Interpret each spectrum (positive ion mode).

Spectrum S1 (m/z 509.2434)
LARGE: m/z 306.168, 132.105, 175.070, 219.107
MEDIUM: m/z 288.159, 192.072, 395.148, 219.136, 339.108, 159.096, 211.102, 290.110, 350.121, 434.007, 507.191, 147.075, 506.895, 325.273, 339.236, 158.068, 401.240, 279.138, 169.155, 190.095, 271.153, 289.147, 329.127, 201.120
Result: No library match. No confident formula. Precursor loses C8H13NO5 to 306.168. Small ions: 147.075 C5H11N2O3+. It comes off at 54 s.

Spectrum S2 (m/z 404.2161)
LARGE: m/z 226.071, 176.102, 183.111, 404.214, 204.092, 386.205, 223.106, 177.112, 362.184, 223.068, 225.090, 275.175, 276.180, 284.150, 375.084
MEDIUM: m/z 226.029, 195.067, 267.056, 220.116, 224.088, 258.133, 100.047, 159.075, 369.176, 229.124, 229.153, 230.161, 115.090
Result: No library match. No confident formula. Precursor loses H2O to 386.205, C5H7NO3 to 275.175. It comes off at 63 s.

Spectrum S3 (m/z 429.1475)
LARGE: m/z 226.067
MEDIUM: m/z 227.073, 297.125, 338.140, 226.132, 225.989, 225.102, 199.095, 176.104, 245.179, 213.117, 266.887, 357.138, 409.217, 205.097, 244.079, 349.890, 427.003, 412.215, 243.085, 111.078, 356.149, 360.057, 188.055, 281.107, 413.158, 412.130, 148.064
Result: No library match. Ranked ion formulas (unconfirmed): C22H25N2O5S+ 0.10. Precursor loses C8H13NO5 to 226.067. It comes off at 67 s.

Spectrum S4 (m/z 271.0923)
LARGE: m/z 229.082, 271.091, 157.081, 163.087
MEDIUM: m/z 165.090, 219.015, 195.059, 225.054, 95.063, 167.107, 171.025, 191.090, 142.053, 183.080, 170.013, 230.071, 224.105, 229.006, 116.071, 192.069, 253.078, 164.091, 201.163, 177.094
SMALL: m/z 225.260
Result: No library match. No confident formula. Precursor loses C2H2O to 229.082, C6H8O6 to 95.063. Small ions: 116.071 C5H10NO2+. It comes off at 76 s.

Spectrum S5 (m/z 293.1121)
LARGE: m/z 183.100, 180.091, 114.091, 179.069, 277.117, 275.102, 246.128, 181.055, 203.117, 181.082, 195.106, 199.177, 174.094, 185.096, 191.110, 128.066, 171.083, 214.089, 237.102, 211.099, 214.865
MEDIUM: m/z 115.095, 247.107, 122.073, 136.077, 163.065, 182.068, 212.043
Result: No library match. No confident formula. Precursor loses H2O to 275.102, CH2O2 to 247.107. It comes off at 87 s.

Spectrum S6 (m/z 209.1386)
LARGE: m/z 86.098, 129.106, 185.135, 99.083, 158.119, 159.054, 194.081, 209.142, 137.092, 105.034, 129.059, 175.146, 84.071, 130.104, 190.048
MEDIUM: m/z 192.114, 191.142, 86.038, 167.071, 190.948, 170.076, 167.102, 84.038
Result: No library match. No confident formula. Precursor loses NH3 to 192.114. Small ions: 158.119 C8H16NO2+, 86.098 C5H12N+. It comes off at 88 s.

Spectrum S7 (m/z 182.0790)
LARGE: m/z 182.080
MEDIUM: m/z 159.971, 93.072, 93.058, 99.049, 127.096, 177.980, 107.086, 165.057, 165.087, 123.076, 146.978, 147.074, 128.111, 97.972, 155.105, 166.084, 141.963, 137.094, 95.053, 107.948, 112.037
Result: Composition C7H13NNaO3+; not identified further. This ion alone may not settle the call. It comes off at 105 s.

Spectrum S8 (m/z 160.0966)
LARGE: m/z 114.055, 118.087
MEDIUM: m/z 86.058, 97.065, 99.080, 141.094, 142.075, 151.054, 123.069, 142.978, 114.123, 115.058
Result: C7H14NO3+; most likely C7H13NO3 as [M+H]+. No structure assigned. Confidence 0.84. It comes off at 108 s.
Assigned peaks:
118.087 C5H12NO2+ (loss of C2H2O)
114.055 C5H8NO2+ (loss of C2H6O)
99.080 C6H11O+ (loss of CH3NO2)
97.065 C6H9O+ (loss of CH5NO2)

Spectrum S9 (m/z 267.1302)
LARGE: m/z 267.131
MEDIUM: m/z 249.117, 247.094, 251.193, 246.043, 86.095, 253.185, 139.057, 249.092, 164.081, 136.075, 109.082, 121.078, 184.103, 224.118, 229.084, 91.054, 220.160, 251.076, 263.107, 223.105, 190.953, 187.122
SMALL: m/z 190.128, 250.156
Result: Best ion formula, uncertain: C13H19N2O4+. The call may need more than this one scan. It comes off at 116 s.

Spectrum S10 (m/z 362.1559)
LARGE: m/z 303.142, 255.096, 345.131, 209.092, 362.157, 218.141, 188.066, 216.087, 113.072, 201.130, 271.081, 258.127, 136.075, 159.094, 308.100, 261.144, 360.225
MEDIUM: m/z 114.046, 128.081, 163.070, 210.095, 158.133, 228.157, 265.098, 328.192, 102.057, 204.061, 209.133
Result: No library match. No confident formula. Precursor loses NH3 to 345.131. Small ions: 113.072 C5H9N2O+, 102.057 C4H8NO2+. It comes off at 118 s.

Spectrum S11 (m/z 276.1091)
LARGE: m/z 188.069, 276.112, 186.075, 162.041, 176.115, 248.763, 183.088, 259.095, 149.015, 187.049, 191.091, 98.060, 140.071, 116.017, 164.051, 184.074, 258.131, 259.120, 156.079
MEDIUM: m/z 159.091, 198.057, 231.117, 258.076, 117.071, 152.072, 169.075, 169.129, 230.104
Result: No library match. No confident formula. Precursor loses CH2O2 to 230.104. It comes off at 122 s.

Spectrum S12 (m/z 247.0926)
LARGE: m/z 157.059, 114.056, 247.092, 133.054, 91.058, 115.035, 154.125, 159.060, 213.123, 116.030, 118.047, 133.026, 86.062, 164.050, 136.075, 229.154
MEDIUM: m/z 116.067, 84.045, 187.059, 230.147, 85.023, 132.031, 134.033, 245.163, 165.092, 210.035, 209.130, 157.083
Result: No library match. No confident formula. Small ions: 114.056 C5H8NO2+, 86.062 C4H8NO+, 84.045 C4H6NO+. It comes off at 128 s.

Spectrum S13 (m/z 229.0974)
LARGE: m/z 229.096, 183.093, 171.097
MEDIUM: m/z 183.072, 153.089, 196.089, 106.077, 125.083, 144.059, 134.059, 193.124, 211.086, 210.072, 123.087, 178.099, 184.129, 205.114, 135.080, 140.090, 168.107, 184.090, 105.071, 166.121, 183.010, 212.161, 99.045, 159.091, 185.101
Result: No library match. No confident formula. Precursor loses H2O to 211.086, CH2O2 to 183.093. It comes off at 140 s.

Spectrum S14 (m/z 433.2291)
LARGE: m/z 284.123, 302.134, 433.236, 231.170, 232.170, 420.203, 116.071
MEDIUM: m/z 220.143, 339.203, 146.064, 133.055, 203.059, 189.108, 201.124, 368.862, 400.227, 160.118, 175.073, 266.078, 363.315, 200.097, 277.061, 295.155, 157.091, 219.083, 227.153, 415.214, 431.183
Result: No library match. No confident formula. Small ions: 116.071 C5H10NO2+. It comes off at 141 s.

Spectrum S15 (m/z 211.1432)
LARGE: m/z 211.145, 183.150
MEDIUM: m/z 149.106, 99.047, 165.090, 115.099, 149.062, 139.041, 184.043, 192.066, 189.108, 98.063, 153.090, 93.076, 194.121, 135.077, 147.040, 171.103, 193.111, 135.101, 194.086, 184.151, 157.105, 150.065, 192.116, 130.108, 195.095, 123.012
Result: Best ion formula, uncertain: C11H19N2O2+. It comes off at 150 s.

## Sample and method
Source: Homo sapiens
Acquired on: maXis
This injection: clinical group: healthy; material: skin swab, upper back; time: Week 8; method: reverse phase C18, positive ESI, Maxis Impact II
Project: Lululemon clothes study
Accession: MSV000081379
